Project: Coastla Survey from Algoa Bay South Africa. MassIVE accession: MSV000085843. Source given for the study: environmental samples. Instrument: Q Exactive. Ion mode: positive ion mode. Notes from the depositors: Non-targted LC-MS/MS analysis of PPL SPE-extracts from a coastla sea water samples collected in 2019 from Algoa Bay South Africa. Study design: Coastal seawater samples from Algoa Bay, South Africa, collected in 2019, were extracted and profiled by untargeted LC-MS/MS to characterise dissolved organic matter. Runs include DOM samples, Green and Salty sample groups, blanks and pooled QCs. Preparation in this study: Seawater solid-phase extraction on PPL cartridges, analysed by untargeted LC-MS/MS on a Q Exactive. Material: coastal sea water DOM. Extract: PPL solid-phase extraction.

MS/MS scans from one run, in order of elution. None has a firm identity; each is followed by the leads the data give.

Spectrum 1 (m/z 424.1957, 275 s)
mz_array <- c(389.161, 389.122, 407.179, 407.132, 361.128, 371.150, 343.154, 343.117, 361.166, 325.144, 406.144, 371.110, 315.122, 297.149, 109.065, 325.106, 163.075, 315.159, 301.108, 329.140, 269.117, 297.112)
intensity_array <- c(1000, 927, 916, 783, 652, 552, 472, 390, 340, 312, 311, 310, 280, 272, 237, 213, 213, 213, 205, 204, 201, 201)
ann <- c("C21H25O7+ loss of H2O + NH3", NA, NA, NA, "C19H21O7+ loss of C2H9NO", "C21H23O6+ loss of 2 H2O + NH3", "C20H23O5+ loss of CH7NO3", "C19H19O6+ loss of C2H11NO2", "C20H25O6+ loss of CH5NO2", "C20H21O4+ loss of CH9NO4", NA, NA, "C18H19O5+", "C19H21O3+", "C7H9O+", NA, "C10H11O2+", "C19H23O4+", NA, NA, NA, "C18H17O4+")
Annotation: Best ion formula, uncertain: C21H30NO8+. Another ion of the same compound would help confirm this.

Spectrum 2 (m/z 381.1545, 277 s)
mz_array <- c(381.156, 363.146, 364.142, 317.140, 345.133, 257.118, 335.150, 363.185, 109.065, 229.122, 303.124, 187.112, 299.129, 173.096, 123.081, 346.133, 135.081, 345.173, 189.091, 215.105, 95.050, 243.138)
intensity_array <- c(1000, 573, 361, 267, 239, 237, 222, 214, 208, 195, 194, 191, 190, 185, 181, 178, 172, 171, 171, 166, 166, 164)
ann <- c("C19H25O8+ precursor", NA, NA, NA, "C19H21O6+ loss of 2 H2O", "C16H17O3+", NA, NA, "C7H9O+", "C15H17O2+", "C17H19O5+ loss of C2H6O3", "C13H15O+", "C18H19O4+ loss of CH6O4", NA, NA, NA, NA, NA, "C12H13O2+", NA, "C6H7O+", "C16H19O2+")
Annotation: Best ion formula, uncertain: C19H25O8+.

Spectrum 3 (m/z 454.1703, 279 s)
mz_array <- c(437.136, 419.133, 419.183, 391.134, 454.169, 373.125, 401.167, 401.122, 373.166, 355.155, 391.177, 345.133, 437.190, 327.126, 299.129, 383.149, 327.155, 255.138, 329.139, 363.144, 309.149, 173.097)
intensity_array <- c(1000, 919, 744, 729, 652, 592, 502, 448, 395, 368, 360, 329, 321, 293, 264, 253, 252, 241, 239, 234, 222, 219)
ann <- c(NA, "C21H23O9+ loss of H2O + NH3", NA, NA, "C21H28NO10+ precursor", NA, NA, "C21H21O8+ loss of 2 H2O + NH3", NA, NA, NA, "C19H21O6+", NA, NA, "C18H19O4+", NA, NA, "C17H19O2+", "C19H21O5+", "C19H23O7+ loss of C2H5NO3", "C20H21O3+", NA)
Annotation: Best ion formula, uncertain: C21H28NO10+. This scan alone may not settle the call.

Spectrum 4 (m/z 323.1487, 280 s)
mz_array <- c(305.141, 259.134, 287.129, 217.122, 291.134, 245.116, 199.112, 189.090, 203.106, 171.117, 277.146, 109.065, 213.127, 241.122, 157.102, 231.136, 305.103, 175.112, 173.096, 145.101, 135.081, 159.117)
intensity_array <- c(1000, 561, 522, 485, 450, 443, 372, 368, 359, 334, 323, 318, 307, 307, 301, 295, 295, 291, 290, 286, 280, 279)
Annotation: Losses from the precursor: 2 H2O to 287.129, CH2O2 + H2O to 259.134. By mass alone: 171.117 C13H15+, 157.102 C12H13+, 109.065 C7H9O+.

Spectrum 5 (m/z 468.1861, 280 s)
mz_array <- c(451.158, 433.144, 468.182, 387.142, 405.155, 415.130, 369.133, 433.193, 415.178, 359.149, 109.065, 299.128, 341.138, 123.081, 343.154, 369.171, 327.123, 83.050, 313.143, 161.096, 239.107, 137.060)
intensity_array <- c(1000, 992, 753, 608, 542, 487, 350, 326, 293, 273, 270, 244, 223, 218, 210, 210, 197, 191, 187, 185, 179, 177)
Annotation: By mass alone: 137.060 C8H9O2+, 109.065 C7H9O+, 83.050 C5H7O+.

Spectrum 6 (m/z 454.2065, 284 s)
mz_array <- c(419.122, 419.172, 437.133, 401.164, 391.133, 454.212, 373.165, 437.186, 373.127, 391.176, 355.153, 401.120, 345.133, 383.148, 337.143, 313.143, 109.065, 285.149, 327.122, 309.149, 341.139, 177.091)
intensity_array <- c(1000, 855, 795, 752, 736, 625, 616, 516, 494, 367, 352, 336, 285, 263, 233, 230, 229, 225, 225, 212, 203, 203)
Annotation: By mass alone: 109.065 C7H9O+.

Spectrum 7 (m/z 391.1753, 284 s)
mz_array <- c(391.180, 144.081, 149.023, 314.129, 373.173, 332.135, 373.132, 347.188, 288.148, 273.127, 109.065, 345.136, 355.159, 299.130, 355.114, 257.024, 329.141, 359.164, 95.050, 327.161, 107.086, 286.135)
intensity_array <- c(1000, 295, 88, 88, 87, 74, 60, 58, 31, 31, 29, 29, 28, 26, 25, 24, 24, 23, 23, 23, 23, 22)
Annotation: By mass alone: 144.081 C10H10N+, 109.065 C7H9O+.

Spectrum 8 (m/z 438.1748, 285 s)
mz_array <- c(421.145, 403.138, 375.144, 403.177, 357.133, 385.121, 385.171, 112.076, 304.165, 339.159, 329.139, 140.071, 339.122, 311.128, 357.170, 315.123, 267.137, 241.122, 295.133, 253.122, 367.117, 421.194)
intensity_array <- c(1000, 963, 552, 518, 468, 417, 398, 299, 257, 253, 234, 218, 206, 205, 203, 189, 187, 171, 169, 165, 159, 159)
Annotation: Losses from the precursor: H2O + NH3 to 403.138. By mass alone: 140.071 C7H10NO2+, 112.076 C6H10NO+.

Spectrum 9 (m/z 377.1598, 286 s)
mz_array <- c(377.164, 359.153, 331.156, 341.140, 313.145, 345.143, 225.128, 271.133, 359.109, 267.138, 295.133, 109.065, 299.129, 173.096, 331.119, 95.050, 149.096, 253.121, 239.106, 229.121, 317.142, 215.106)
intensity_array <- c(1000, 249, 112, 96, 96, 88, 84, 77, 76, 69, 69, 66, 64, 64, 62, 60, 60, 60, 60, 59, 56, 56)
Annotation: Losses from the precursor: 2 H2O to 341.140, C2H6O to 331.119, CH2O2 + H2O to 313.145. By mass alone: 109.065 C7H9O+, 95.050 C6H7O+.

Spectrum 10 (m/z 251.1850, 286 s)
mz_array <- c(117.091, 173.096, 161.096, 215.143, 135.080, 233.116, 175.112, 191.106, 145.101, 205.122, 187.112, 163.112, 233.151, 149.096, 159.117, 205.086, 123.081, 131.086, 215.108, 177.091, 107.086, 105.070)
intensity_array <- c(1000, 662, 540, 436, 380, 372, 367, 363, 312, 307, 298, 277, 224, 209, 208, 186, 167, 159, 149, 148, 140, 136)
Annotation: By mass alone: 117.091 C6H13O2+, 107.086 C8H11+, 105.070 C8H9+.

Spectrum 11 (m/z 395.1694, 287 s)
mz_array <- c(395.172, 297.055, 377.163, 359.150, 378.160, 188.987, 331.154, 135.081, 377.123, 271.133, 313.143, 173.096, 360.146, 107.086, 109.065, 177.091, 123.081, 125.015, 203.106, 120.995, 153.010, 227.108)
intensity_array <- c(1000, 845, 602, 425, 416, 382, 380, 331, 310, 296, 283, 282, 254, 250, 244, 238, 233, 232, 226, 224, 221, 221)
ann <- c("C20H27O8+ precursor", NA, NA, "C20H23O6+ loss of 2 H2O", NA, NA, "C19H23O5+ loss of CH2O2 + H2O", NA, NA, "C17H19O3+", "C19H21O4+ loss of CH6O4", NA, NA, "C8H11+", "C7H9O+", "C11H13O2+", NA, NA, "C13H15O2+", NA, NA, NA)
Annotation: C20H27O8+; most likely C20H26O8 as [M+H]+. No structure assigned.
Candidates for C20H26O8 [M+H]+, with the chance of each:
Glaucarubolone, CC1=CC(=O)C(O)C2(C)C1CC1OC(=O)C(O)C3C(C)C(O)C4(O)OCC13C42, p=20%
not listed, p=80%

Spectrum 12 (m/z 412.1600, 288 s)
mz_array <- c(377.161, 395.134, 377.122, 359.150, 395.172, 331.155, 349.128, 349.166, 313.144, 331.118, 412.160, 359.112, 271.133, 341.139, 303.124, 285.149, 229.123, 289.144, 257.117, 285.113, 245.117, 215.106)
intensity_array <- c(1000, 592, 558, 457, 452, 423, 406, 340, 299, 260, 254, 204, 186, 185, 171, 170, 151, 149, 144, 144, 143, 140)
ann <- c(NA, "C19H23O9+ loss of NH3", NA, NA, NA, NA, "C18H21O7+ loss of CH5NO2", NA, NA, "C18H19O6+ loss of CH7NO3", "C19H26NO9+ precursor", NA, "C17H19O3+", NA, "C17H19O5+", "C18H21O3+", "C15H17O2+", "C17H21O4+", "C16H17O3+", "C17H17O4+", "C15H17O3+", "C14H15O2+")
Annotation: C19H26NO9+; most likely C19H22O9 as [M+NH4]+. No structure assigned.

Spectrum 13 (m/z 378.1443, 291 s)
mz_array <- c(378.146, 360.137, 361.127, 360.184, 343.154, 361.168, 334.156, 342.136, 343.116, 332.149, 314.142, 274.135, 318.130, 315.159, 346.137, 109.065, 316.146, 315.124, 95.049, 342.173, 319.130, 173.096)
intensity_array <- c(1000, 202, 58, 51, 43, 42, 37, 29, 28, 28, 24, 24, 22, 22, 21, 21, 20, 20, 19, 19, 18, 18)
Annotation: Best ion formula, uncertain: C21H20N3O4+.

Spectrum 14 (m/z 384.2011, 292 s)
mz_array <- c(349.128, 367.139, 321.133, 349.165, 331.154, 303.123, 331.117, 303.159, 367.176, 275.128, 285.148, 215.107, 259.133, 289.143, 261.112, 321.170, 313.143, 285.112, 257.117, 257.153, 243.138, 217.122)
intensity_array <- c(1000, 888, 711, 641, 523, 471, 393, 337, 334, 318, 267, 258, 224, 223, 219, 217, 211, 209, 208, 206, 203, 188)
ann <- c(NA, NA, "C17H21O6+ loss of C2H9NO", "C19H25O6+ loss of H2O + NH3", "C19H23O5+ loss of 2 H2O + NH3", "C17H19O5+ loss of C2H11NO2", NA, "C18H23O4+ loss of CH7NO3", "C19H27O7+ loss of NH3", "C16H19O4+", "C18H21O3+ loss of CH9NO4", NA, "C16H19O3+", "C17H21O4+ loss of C2H9NO3", NA, "C18H25O5+ loss of CH5NO2", "C19H21O4+ loss of H9NO3", "C17H17O4+ loss of C2H13NO3", "C16H17O3+", "C17H21O2+", "C16H19O2+", "C14H17O2+")
Annotation: C19H30NO7+; most likely C19H26O7 as [M+NH4]+. No structure assigned.

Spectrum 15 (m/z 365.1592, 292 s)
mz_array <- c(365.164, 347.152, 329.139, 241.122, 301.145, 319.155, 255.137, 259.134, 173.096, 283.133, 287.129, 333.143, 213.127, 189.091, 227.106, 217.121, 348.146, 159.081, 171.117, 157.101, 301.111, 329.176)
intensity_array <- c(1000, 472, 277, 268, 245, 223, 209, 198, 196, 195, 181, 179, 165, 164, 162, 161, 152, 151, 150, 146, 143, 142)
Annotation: Losses from the precursor: 2 H2O to 329.139, CH2O2 to 319.155, CH2O2 + H2O to 301.145. By mass alone: 171.117 C13H15+, 157.101 C12H13+.

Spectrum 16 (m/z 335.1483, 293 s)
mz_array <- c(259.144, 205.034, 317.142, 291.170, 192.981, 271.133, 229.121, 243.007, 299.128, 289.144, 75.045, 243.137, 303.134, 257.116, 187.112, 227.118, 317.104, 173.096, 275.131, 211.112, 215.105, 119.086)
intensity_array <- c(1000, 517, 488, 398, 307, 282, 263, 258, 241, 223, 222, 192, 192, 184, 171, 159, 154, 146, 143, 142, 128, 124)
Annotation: C18H23O6+; most likely C18H22O6 as [M+H]+. No structure assigned.

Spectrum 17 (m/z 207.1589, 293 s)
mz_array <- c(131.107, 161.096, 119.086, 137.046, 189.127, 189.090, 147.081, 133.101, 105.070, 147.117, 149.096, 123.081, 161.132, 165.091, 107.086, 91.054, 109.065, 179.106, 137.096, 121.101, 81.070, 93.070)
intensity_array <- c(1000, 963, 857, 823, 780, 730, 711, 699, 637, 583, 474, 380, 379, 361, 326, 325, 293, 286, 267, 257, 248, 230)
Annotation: Best ion formula, uncertain: C10H23O4+.

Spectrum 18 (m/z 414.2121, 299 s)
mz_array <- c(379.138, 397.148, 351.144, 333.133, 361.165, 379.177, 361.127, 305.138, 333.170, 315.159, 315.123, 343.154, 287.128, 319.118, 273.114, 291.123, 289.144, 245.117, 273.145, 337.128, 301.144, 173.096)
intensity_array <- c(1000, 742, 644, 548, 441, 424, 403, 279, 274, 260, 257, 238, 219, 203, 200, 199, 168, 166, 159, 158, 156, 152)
ann <- c(NA, NA, "C18H23O7+ loss of C2H9NO", "C18H21O6+ loss of C2H11NO2", "C20H25O6+ loss of 2 H2O + NH3", NA, NA, "C17H21O5+", "C19H25O5+ loss of CH7NO3", "C19H23O4+ loss of CH9NO4", "C18H19O5+ loss of C2H13NO3", "C20H23O5+ loss of H9NO3", "C17H19O4+", "C17H19O6+ loss of C3H13NO2", NA, NA, "C17H21O4+", NA, NA, "C17H21O7+ loss of C3H11NO", "C18H21O4+", NA)
Annotation: C20H32NO8+; most likely C20H28O8 as [M+NH4]+. No structure assigned.

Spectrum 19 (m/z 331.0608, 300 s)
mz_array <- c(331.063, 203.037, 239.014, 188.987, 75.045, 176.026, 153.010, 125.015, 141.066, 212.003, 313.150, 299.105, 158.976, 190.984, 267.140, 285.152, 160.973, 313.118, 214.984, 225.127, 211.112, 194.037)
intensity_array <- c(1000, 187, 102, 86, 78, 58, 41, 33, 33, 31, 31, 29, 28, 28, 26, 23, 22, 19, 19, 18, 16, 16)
ann <- c("C14H17Cl2N2O3+ precursor", "C11H8ClN2+", "C11H9Cl2N2+ loss of C3H8O3", "C8H7Cl2O+", "C3H7O2+", "C10H7ClN+", "C8H6ClO+", "C7H6Cl+", "C6H9N2O2+", "C10H8Cl2N+", NA, NA, "C7H5Cl2+", NA, NA, NA, NA, NA, NA, NA, NA, "C10H9ClNO+")
Annotation: Tentatively OCC(O)COC(Cn1ccnc1)c1ccc(Cl)cc1Cl (C14H16Cl2N2O3, [M+H]+). Likely class: Benzene and substituted derivatives.
Candidates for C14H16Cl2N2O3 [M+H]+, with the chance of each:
OCC(O)COC(Cn1ccnc1)c1ccc(Cl)cc1Cl, p=51%
not listed, p=49%

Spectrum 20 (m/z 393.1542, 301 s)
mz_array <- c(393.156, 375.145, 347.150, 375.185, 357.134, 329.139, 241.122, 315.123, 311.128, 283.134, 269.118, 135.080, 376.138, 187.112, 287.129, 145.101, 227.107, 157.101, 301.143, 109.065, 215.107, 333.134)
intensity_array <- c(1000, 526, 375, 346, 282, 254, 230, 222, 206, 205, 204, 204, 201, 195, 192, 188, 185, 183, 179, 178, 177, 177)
ann <- c("C20H25O8+ precursor", "C20H23O7+ loss of H2O", NA, NA, "C20H21O6+ loss of 2 H2O", "C19H21O5+ loss of CH2O2 + H2O", "C16H17O2+", "C18H19O5+ loss of C2H6O3", "C19H19O4+ loss of CH6O4", "C18H19O3+", "C17H17O3+", NA, NA, "C13H15O+", "C17H19O4+", NA, "C15H15O2+", "C12H13+", "C18H21O4+ loss of C2H4O4", "C7H9O+", "C14H15O2+", "C18H21O6+ loss of C2H4O2")
Annotation: C20H25O8+; most likely C20H24O8 as [M+H]+. No structure assigned.

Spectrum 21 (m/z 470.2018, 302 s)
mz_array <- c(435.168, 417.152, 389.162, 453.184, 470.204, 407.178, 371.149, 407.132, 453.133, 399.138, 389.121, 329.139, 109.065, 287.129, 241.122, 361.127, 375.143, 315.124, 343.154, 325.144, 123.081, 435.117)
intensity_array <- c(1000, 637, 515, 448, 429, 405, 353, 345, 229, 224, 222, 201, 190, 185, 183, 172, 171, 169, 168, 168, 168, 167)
ann <- c(NA, NA, NA, NA, "C22H32NO10+ precursor", "C17H29NO10+•", "C21H23O6+ loss of CH9NO4", NA, NA, NA, NA, "C19H21O5+", "C7H9O+", NA, "C16H17O2+", NA, "C20H23O7+ loss of C2H9NO3", NA, "C20H23O5+", "C20H21O4+", NA, NA)
Annotation: Composition C22H32NO10+; not identified further.

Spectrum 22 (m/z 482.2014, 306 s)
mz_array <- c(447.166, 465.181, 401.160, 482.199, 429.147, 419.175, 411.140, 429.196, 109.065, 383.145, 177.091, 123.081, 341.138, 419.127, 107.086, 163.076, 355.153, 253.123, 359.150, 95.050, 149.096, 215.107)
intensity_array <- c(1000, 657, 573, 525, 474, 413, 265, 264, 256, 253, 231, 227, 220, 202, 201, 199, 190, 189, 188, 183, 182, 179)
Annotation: Losses from the precursor: H2O + NH3 to 447.166. By mass alone: 109.065 C7H9O+, 107.086 C8H11+, 95.050 C6H7O+.
